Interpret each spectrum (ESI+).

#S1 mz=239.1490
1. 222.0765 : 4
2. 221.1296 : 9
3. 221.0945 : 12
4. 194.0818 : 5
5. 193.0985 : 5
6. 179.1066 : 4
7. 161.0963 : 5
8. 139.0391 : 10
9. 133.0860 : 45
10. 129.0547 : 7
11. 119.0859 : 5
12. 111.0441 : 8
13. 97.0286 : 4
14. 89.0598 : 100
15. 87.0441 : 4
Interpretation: By mass alone: 133.0860 C6H13O3+, 89.0598 C4H9O2+. Possible markers: 133.0860 (polyethylene glycol unit), 89.0598 (polyethylene glycol unit). Formula candidates: C10H23O6+, score 0.41. Retention 92 s.

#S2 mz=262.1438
1. 262.1443 : 100 <C15H20NO3+ (precursor)>
2. 244.1360 : 3
3. 244.0974 : 1
4. 227.0896 : 2
5. 218.1182 : 1 <C13H16NO2+ (C2H4O lost)>
6. 216.1384 : 1 <C14H18NO+ (CH2O2 lost)>
7. 209.0810 : 1
8. 202.1237 : 1 <C13H16NO+ (C2H4O2 lost)>
9. 192.1015 : 1 <C11H14NO2+ (C4H6O lost)>
10. 167.0703 : 1 <C9H11O3+ (C6H9N lost)>
11. 163.0752 : 1 <C10H11O2+ (C5H9NO lost)>
12. 153.0549 : 1 <C8H9O3+>
13. 152.0701 : 2 <C8H10NO2+>
14. 142.0501 : 2 <C6H8NO3+>
15. 139.0754 : 1 <C8H11O2+>
16. 126.0552 : 2 <C6H8NO2+>
17. 125.0597 : 2 <C7H9O2+>
18. 124.0759 : 1 <C7H10NO+>
19. 111.0443 : 1 <C6H7O2+>
20. 110.0602 : 1 <C6H8NO+>
21. 98.0602 : 1 <C5H8NO+>
22. 83.0493 : 1 <C5H7O+>
Interpretation: Ion formula probably C15H20NO3+. Retention 95 s.

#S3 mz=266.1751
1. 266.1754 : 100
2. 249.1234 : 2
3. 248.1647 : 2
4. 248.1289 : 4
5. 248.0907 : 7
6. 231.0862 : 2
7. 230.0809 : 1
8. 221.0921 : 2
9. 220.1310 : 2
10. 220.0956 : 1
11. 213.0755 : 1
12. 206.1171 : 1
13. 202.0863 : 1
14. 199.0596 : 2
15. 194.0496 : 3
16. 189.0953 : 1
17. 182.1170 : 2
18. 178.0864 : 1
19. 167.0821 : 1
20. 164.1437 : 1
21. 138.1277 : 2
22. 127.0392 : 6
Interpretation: Ion formula probably C15H24NO3+. Retention 96 s.

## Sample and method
Source given for the study: Ocean Environmental Samples
Acquired on: Q Exactive
Sample: method: Q Exactive
Title: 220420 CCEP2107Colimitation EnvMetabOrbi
